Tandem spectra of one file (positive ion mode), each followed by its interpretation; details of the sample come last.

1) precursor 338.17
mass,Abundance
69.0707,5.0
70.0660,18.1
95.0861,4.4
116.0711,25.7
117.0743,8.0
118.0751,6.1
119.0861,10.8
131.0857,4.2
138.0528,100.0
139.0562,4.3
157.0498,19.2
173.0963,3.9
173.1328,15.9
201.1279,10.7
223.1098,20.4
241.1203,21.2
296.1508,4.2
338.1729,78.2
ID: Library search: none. No confident formula. Low-mass fragments fit 119.0861 C9H11+, 116.0711 C5H10NO2+, 70.0660 C4H8N+. Possible markers: 70.0660 (proline immonium). Retention 26.7 min.

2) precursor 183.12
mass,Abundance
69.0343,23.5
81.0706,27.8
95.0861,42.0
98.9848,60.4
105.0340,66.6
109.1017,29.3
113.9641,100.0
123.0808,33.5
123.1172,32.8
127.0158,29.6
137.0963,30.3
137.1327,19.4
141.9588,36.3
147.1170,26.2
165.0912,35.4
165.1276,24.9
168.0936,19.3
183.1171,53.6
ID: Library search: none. No confident formula. Low-mass fragments fit 137.1327 C10H17+, 123.1172 C9H15+, 109.1017 C8H13+, 95.0861 C7H11+, 81.0706 C6H9+. Retention 26.8 min.

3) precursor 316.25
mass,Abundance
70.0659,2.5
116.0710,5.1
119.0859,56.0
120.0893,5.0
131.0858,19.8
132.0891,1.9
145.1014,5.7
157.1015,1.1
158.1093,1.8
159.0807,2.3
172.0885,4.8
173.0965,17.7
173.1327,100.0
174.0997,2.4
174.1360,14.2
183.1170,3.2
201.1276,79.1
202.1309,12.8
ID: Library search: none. No confident formula. Low-mass fragments fit 116.0710 C5H10NO2+. Retention 26.8 min.

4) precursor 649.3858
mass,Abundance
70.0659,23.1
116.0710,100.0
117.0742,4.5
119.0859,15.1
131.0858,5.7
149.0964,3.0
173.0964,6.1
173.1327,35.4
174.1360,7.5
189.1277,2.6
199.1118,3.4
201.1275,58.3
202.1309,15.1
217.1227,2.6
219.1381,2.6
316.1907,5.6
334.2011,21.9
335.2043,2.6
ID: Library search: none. No confident formula. Low-mass fragments fit 131.0858 C10H11+, 119.0859 C9H11+, 116.0710 C5H10NO2+, 70.0659 C4H8N+. Possible markers: 70.0659 (proline immonium). Retention 26.8 min.

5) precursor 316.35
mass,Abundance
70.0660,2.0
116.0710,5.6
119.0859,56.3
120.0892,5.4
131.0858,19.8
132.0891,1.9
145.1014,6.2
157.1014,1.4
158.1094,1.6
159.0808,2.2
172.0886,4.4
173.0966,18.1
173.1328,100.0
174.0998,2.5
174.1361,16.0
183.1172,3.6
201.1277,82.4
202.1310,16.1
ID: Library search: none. No confident formula. Low-mass fragments fit 116.0710 C5H10NO2+. Retention 26.7 min.

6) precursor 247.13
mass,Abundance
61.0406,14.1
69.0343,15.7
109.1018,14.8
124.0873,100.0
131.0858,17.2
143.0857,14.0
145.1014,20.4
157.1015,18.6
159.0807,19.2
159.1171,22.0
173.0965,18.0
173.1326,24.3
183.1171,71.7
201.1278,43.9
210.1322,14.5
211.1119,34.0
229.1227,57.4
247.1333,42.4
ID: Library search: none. No confident formula. Low-mass fragments fit 124.0873 C6H10N3+, 109.1018 C8H13+, 69.0343 C4H5O+. Retention 26.7 min.

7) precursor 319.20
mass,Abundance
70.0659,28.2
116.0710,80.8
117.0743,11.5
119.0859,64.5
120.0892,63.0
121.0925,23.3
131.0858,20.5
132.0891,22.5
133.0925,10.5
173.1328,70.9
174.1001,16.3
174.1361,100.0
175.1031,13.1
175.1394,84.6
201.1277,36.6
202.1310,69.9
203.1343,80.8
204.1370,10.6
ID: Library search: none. No confident formula. Low-mass fragments fit 131.0858 C10H11+, 119.0859 C9H11+, 116.0710 C5H10NO2+, 70.0659 C4H8N+. Possible markers: 70.0659 (proline immonium). Retention 26.7 min.

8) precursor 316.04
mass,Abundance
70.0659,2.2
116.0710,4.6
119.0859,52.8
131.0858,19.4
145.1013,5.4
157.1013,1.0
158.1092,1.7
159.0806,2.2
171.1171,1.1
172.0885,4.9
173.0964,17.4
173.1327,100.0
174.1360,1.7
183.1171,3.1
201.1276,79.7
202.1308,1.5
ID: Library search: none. No confident formula. Retention 26.8 min.

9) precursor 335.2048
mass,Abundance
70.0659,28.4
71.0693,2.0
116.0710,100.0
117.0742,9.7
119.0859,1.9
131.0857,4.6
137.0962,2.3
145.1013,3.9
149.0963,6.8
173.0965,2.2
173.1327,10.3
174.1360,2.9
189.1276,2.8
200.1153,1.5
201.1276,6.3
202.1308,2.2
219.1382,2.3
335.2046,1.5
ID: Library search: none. No confident formula. Low-mass fragments fit 116.0710 C5H10NO2+, 70.0659 C4H8N+. Possible markers: 70.0659 (proline immonium). Retention 26.5 min.

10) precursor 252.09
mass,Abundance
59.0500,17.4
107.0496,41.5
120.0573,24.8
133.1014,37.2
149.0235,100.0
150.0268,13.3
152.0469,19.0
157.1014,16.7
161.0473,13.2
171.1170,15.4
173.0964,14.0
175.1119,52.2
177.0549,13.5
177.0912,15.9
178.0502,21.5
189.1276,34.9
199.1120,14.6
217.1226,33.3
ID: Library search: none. No confident formula. Low-mass fragments fit 133.1014 C10H13+, 107.0496 C7H7O+, 59.0500 C3H7O+. Retention 26.7 min.

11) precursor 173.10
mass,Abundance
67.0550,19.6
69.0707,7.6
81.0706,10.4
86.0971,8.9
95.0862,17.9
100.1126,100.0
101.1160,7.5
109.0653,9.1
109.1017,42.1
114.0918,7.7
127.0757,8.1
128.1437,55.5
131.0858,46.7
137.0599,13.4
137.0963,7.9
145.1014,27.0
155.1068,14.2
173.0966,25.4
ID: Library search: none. No confident formula. Low-mass fragments fit 109.1017 C8H13+, 100.1126 C6H14N+, 95.0862 C7H11+, 81.0706 C6H9+, 69.0707 C5H9+, 67.0550 C5H7+. Retention 26.6 min.

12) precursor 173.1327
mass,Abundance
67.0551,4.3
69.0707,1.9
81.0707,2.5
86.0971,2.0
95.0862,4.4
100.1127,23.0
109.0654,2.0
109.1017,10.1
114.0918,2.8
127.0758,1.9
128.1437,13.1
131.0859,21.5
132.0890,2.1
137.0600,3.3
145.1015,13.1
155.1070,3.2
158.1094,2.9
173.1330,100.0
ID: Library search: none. No confident formula. Low-mass fragments fit 145.1015 C11H13+, 131.0859 C10H11+, 95.0862 C7H11+, 81.0707 C6H9+, 69.0707 C5H9+, 67.0551 C5H7+. Retention 26.7 min.

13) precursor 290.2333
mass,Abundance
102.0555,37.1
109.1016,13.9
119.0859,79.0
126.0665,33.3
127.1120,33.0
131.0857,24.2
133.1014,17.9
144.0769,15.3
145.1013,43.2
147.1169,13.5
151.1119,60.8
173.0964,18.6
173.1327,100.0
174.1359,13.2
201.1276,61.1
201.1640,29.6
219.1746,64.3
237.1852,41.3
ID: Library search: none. No confident formula. Low-mass fragments fit 102.0555 C4H8NO2+. Retention 26.7 min.

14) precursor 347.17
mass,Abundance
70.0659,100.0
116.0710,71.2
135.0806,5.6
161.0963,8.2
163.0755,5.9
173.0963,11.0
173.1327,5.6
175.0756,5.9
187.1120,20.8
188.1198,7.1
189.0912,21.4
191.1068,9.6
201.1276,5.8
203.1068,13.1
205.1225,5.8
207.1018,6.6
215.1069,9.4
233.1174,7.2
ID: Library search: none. No confident formula. Low-mass fragments fit 116.0710 C5H10NO2+, 70.0659 C4H8N+. Possible markers: 70.0659 (proline immonium). Retention 26.7 min.

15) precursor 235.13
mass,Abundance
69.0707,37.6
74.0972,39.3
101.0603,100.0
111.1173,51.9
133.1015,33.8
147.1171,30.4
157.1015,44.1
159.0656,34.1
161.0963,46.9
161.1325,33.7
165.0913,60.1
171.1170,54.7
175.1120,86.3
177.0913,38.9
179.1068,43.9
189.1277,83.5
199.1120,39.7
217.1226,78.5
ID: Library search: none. No confident formula. Low-mass fragments fit 111.1173 C8H15+, 101.0603 C5H9O2+, 74.0972 C4H12N+, 69.0707 C5H9+. Retention 26.7 min.

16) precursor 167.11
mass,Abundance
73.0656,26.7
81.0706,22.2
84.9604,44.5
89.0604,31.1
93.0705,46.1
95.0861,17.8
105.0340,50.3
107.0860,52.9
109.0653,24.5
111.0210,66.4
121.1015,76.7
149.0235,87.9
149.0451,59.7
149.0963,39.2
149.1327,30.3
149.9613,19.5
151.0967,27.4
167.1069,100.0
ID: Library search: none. No confident formula. Retention 26.6 min.

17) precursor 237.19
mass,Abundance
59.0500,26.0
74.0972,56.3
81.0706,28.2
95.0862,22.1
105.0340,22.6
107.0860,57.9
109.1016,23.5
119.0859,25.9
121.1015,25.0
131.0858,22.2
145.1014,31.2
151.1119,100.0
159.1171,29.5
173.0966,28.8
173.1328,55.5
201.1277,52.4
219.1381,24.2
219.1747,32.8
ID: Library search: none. No confident formula. Retention 26.5 min.

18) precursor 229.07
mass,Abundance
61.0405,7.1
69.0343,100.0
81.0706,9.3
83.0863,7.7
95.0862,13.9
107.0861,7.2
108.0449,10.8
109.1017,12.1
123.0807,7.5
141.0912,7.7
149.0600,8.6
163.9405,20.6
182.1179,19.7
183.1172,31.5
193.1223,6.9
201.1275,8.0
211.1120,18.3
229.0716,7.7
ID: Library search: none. No confident formula. Low-mass fragments fit 108.0449 C6H6NO+, 95.0862 C7H11+, 83.0863 C6H11+, 81.0706 C6H9+, 69.0343 C4H5O+. Retention 26.6 min.

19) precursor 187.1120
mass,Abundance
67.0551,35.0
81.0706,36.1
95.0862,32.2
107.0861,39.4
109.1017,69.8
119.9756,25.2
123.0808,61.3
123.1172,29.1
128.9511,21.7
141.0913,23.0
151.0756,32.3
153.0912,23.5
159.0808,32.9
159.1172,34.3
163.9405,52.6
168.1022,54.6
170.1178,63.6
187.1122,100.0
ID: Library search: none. No confident formula. Low-mass fragments fit 159.1172 C12H15+, 123.1172 C9H15+, 109.1017 C8H13+, 107.0861 C8H11+, 95.0862 C7H11+, 81.0706 C6H9+, 67.0551 C5H7+. Retention 26.7 min.

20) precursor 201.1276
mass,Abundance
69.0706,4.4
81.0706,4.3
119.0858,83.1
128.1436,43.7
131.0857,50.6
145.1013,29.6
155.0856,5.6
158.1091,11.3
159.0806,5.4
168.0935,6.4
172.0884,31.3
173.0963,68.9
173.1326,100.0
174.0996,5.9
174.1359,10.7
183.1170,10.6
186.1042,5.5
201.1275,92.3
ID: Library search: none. No confident formula. Low-mass fragments fit 155.0856 C12H11+, 145.1013 C11H13+, 131.0857 C10H11+, 128.1436 C8H18N+, 119.0858 C9H11+. Retention 26.6 min.

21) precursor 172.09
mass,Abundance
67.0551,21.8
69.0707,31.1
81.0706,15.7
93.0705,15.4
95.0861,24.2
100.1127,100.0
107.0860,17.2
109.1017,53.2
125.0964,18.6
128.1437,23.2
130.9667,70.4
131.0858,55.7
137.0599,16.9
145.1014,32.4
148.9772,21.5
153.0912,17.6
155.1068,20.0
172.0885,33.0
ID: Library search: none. No confident formula. Low-mass fragments fit 131.0858 C10H11+, 109.1017 C8H13+, 107.0860 C8H11+, 95.0861 C7H11+, 93.0705 C7H9+, 81.0706 C6H9+, 69.0707 C5H9+, 67.0551 C5H7+. Retention 26.7 min.

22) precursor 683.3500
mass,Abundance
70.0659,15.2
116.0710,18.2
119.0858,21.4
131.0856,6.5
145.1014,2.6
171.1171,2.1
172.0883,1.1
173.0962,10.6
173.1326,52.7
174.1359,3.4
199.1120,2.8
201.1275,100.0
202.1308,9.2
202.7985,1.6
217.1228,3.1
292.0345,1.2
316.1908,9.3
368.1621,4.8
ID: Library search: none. No confident formula. Low-mass fragments fit 131.0856 C10H11+, 119.0858 C9H11+, 116.0710 C5H10NO2+, 70.0659 C4H8N+. Possible markers: 70.0659 (proline immonium). Retention 26.6 min.

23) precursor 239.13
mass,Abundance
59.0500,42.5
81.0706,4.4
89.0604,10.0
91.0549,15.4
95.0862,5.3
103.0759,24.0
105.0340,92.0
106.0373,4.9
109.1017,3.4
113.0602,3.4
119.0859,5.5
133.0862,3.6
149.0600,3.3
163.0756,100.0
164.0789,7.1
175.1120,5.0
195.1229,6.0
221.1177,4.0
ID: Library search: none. No confident formula. Low-mass fragments fit 119.0859 C9H11+, 103.0759 C5H11O2+, 95.0862 C7H11+, 91.0549 C7H7+, 89.0604 C4H9O2+, 59.0500 C3H7O+. Possible markers: 91.0549 (benzyl or tropylium). Retention 26.5 min.

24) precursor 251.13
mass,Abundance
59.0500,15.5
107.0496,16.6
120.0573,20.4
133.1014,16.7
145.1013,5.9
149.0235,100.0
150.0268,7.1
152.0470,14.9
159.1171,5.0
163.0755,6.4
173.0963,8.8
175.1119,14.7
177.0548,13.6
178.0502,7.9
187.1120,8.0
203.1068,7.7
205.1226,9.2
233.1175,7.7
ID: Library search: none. No confident formula. Low-mass fragments fit 145.1013 C11H13+, 133.1014 C10H13+, 107.0496 C7H7O+, 59.0500 C3H7O+. Retention 26.6 min.

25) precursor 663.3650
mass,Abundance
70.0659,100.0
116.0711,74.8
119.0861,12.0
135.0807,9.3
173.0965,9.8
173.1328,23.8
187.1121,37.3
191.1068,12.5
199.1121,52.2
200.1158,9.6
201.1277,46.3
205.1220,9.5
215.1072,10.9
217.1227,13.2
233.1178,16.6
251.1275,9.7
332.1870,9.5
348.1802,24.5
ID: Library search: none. No confident formula. Low-mass fragments fit 119.0861 C9H11+, 116.0711 C5H10NO2+, 70.0659 C4H8N+. Possible markers: 70.0659 (proline immonium). Retention 26.5 min.

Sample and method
Organism or sample type: Aspergillus aculeatus
Mass spectrometer: Q Exactive
Study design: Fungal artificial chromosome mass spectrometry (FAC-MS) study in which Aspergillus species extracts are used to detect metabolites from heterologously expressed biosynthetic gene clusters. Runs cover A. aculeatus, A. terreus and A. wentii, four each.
Data set: FAC-MS A terreus
